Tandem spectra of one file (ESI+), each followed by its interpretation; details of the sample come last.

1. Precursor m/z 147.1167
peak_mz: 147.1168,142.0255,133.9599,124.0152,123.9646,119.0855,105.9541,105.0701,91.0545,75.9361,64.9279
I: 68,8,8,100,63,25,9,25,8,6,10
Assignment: Ion formula probably C11H15+. Much of the strong signal is not assigned to this ion. RT = 9.4 min

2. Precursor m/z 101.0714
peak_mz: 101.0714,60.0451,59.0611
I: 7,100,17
assignment: C4H9N2O+ precursor,C2H6NO+,C2H7N2+
Assignment: Ion formula probably C4H9N2O+. RT = 9.7 min

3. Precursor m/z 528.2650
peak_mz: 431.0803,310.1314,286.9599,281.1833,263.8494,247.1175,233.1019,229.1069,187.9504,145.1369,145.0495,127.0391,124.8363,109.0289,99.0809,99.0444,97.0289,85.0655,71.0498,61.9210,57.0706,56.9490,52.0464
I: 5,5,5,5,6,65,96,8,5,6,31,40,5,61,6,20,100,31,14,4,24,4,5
assignment: -,-,-,-,-,C11H19O6+,C10H17O6+,C11H17O5+,-,-,C6H9O4+,C6H7O3+,-,C6H5O2+,C6H11O+,C5H7O2+,C5H5O2+,C5H9O+,C4H7O+,-,C4H9+,-,-
Assignment: Ion formula probably C22H42NO13+. Class: Saccharolipids. RT = 9.6 min.
Structure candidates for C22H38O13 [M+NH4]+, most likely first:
  CC(C)CC(=O)OC1C(CO)OC(OC2(CO)OC(CO)C(O)C2O)C(OC(=O)CC(C)C)C1O, p=16%
  CCC(C)C(=O)OC1C(O)C(OC2(CO)OC(CO)C(O)C2O)OC(CO)C1OC(=O)CC(C)C, p=15%
  CC(C)CC(=O)OC1C(CO)OC(OC2(CO)OC(CO)C(O)C2OC(=O)CC(C)C)C(O)C1O, p=13%
  CC(C)CC(=O)OC1C(CO)OC(OC2(CO)OC(CO)C(O)C2O)C(O)C1OC(=O)CC(C)C, p=12%
  CCC(C)C(=O)OC1C(OC2(CO)OC(CO)C(O)C2O)OC(CO)C(OC(=O)CC(C)C)C1O, p=6%
  other, p=38%

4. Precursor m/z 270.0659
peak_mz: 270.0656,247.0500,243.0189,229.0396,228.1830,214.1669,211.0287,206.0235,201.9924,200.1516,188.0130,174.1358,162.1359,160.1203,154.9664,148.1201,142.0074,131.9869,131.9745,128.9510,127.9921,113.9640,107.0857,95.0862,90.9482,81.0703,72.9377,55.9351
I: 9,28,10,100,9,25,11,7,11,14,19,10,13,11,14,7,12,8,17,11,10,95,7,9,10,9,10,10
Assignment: Small ions: 107.0857 C8H11+, 95.0862 C7H11+, 81.0703 C6H9+. No formula scored well. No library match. RT = 9.7 min

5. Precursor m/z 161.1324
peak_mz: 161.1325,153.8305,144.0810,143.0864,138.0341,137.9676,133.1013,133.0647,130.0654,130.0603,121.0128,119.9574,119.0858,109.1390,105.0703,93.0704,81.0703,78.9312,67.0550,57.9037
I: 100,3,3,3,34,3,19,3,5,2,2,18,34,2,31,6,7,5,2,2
assignment: C12H17+ precursor,-,-,-,-,-,C10H13+,-,-,-,-,-,C9H11+,-,C8H9+,C7H9+,C6H9+,-,C5H7+,-
Assignment: Composition C12H17+; not identified further. RT = 9.8 min.
Structure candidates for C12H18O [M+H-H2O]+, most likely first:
  1-ethenyl-2-methyl-5-prop-1-en-2-ylcyclohex-2-en-1-ol, C=CC1(O)CC(C(=C)C)CC=C1C, p=12%
  CC1(C)C2CC=C(C3(O)CC3)C1C2, p=12%
  2-ethenyl-6-ethylidenebicyclo[2.2.2]octan-2-ol, C=CC1(O)CC2CCC1C(=CC)C2, p=6%
  3-(6,6-dimethyl-2-bicyclo[3.1.1]hept-2-enyl)prop-2-en-1-ol, CC1(C)C2CC=C(C=CCO)C1C2, p=4%
  other, p=66%

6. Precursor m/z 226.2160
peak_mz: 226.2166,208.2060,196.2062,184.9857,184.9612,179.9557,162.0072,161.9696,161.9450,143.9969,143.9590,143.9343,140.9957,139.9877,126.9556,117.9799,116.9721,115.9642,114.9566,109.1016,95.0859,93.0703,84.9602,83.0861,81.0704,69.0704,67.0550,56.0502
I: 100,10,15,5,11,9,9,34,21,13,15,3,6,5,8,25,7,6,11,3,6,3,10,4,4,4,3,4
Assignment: Ion formula probably C14H28NO+. The call may need more than this one scan. Much of the strong signal is not assigned to this ion. RT = 9.6 min

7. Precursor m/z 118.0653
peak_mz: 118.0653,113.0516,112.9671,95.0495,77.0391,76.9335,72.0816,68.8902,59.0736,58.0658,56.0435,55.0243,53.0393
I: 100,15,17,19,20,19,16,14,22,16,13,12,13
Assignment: Ion formula probably C8H8N+. This ion alone may not settle the call. RT = 9.4 min

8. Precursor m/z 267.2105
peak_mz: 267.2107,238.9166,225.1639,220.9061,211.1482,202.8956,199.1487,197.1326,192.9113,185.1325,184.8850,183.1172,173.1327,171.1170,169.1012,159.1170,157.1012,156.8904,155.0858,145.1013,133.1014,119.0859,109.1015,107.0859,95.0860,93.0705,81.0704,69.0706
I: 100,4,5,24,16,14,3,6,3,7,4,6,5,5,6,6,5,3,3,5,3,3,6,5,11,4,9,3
assignment: C20H27+ precursor,-,C17H21+,-,C16H19+,-,C15H19+,C15H17+,-,C14H17+,-,C14H15+,C13H17+,C13H15+,C13H13+,C12H15+,C12H13+,-,C12H11+,C11H13+,C10H13+,C9H11+,C8H13+,C8H11+,C7H11+,C7H9+,C6H9+,C5H9+
Assignment: Composition C20H27+; not identified further. RT = 9.3 min

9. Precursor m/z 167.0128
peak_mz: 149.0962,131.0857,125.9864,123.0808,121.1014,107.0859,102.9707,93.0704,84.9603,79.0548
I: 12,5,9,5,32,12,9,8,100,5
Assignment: No formula scored well. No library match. RT = 9.4 min

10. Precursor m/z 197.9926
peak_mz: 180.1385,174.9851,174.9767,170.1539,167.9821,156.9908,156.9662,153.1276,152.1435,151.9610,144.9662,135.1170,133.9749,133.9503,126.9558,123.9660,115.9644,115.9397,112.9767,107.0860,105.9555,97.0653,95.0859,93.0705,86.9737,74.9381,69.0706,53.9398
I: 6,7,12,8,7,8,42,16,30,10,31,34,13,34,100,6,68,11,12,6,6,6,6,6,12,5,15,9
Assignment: Reads as inorganic or metal-containing ion. RT = 9.7 min

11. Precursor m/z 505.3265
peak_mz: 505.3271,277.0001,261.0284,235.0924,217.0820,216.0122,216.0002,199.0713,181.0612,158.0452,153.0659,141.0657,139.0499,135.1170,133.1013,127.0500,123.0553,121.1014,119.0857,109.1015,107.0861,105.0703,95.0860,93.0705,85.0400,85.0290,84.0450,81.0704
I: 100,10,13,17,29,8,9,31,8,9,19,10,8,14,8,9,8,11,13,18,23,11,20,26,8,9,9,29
assignment: C28H45N2O6+ precursor,-,-,C8H15N2O6+,C8H13N2O5+,-,-,C8H11N2O4+,C8H9N2O3+,C6H8NO4+,C7H9N2O2+,C6H9N2O2+,C6H7N2O2+,C10H15+,C10H13+,C5H7N2O2+,C6H7N2O+,C9H13+,C9H11+,C8H13+,C8H11+,C8H9+,C7H11+,C7H9+,C3H5N2O+,C4H5O2+,C4H6NO+,C6H9+
Assignment: Ion formula probably C28H45N2O6+. RT = 9.4 min

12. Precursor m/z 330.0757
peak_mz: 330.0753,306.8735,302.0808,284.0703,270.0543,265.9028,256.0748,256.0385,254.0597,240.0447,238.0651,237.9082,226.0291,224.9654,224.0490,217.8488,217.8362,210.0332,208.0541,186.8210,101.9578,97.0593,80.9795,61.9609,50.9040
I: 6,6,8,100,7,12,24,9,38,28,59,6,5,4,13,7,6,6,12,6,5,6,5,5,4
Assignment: Losses from the precursor: CH2O2 to 284.0703. Ranked ion formulas (unconfirmed): C12H16N3O6S+, score 0.77. Top candidate: [M+H]+ of C12H15N3O6S. Assuming C12H16N3O6S+: assigned ions: 302.0808 C11H16N3O5S+, 284.0703 C11H14N3O4S+, 270.0543 C10H12N3O4S+, 256.0748 C10H14N3O3S+, 256.0385 C9H10N3O4S+, 254.0597 C10H12N3O3S+, 240.0447 C9H10N3O3S+, 238.0651 C10H12N3O2S+, 226.0291 C8H8N3O3S+, 224.0490 C9H10N3O2S+, 210.0332 C8H8N3O2S+, 208.0541 C9H10N3OS+, 80.9795 C4HS+. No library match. RT = 9.6 min

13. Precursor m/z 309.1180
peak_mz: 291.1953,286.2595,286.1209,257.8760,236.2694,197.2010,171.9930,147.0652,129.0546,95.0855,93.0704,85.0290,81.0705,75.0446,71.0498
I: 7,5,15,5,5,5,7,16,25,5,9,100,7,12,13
assignment: -,-,-,-,-,-,-,C6H11O4+,C6H9O3+,C7H11+,C7H9+,C4H5O2+,C6H9+,C3H7O2+,C4H7O+
Assignment: Ion formula probably C12H21O9+. RT = 9.3 min.
Structure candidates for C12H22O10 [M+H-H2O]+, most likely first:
  Neohesperidose, CC1OC(OC2C(O)OC(CO)C(O)C2O)C(O)C(O)C1O, p=20%
  Robinose, CC1OC(OCC2OC(O)C(O)C(O)C2O)C(O)C(O)C1O, p=13%
  beta-Fucp-(1->3)-Glcp, CC1OC(OC2C(O)C(O)OC(CO)C2O)C(O)C(O)C1O, p=7%
  other, p=60%

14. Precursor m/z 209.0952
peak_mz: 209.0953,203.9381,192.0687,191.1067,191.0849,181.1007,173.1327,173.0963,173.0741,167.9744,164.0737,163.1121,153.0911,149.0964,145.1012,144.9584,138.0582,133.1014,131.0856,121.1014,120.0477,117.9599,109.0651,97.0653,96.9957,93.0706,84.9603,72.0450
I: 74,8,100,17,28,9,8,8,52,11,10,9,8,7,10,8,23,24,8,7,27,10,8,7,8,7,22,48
assignment: C7H17N2O3S+ precursor,-,C7H14NO3S+,-,C7H15N2O2S+,C6H17N2O2S+,-,-,C7H13N2OS+,-,C6H14NO2S+,-,-,-,-,-,C4H12NO2S+,-,-,-,C4H10NOS+,-,C7H9O+,C6H9O+,CH5O3S+,C7H9+,-,C3H6NO+
Assignment: Ion formula probably C7H17N2O3S+. The call may need more than this one scan. RT = 9.4 min

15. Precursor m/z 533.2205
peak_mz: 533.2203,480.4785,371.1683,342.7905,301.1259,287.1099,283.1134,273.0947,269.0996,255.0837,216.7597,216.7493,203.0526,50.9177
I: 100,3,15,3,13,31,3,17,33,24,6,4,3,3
assignment: C22H38NaO13+ precursor,-,C16H28NaO8+,-,C12H22NaO7+,C11H20NaO7+,C21H15O+,C10H18NaO7+,C11H18NaO6+,C10H16NaO6+,-,-,C6H12NaO6+,-
Assignment: Ion formula probably C22H38NaO13+. This ion alone may not settle the call. RT = 9.6 min

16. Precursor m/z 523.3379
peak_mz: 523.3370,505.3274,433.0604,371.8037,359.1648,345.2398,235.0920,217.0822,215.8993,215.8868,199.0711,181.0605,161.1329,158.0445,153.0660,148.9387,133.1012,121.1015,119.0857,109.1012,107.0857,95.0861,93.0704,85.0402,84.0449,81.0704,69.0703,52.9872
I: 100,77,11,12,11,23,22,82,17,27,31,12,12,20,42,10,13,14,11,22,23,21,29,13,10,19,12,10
assignment: C28H47N2O7+ precursor,C28H45N2O6+,-,-,-,C17H33N2O5+,-,C8H13N2O5+,-,-,C8H11N2O4+,C8H9N2O3+,C12H17+,C6H8NO4+,C7H9N2O2+,-,C10H13+,C9H13+,C9H11+,C8H13+,C8H11+,C7H11+,C7H9+,C3H5N2O+,C4H6NO+,C6H9+,C5H9+,-
Assignment: Ion formula probably C28H47N2O7+. RT = 9.3 min

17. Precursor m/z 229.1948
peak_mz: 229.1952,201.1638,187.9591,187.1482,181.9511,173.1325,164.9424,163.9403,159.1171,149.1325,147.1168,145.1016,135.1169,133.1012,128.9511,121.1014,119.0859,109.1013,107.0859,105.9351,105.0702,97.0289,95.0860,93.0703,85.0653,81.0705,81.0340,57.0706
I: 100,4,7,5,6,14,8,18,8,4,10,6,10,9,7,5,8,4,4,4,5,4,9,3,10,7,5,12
assignment: C17H25+ precursor,C15H21+,-,C14H19+,-,C13H17+,-,-,C12H15+,C11H17+,C11H15+,C11H13+,C10H15+,C10H13+,-,C9H13+,C9H11+,C8H13+,C8H11+,-,C8H9+,-,C7H11+,C7H9+,-,C6H9+,-,C4H9+
Assignment: Ion formula probably C17H25+. RT = 9.7 min

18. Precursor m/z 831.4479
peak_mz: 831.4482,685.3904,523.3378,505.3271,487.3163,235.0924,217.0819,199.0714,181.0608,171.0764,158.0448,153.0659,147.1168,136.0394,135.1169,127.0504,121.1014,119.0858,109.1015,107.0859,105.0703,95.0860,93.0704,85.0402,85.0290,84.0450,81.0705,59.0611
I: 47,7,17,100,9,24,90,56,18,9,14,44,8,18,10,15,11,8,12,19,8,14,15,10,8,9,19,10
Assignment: Small ions: 171.0764 C7H11N2O3+, 153.0659 C7H9N2O2+, 147.1168 C11H15+, 135.1169 C10H15+, 127.0504 C5H7N2O2+, 121.1014 C9H13+, 119.0858 C9H11+, 109.1015 C8H13+, 107.0859 C8H11+, 105.0703 C8H9+, 95.0860 C7H11+, 93.0704 C7H9+, 85.0402 C3H5N2O+, 85.0290 C4H5O2+, 84.0450 C4H6NO+, 81.0705 C6H9+, 59.0611 C2H7N2+. No formula scored well. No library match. RT = 9.3 min

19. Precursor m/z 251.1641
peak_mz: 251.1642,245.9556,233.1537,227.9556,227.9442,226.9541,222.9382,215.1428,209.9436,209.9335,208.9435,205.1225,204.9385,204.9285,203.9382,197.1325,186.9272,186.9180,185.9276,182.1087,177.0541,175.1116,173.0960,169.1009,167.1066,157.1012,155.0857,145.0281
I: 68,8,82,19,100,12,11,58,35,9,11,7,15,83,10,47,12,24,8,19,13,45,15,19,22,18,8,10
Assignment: Composition C15H23O3+; not identified further. RT = 9.4 min

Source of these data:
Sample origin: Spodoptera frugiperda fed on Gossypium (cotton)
MS platform: Q Exactive
Preparation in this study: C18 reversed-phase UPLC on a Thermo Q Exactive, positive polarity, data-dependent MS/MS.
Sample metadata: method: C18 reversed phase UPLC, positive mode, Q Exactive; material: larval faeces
Data set: Massive Cotton pos gutcontent faeces
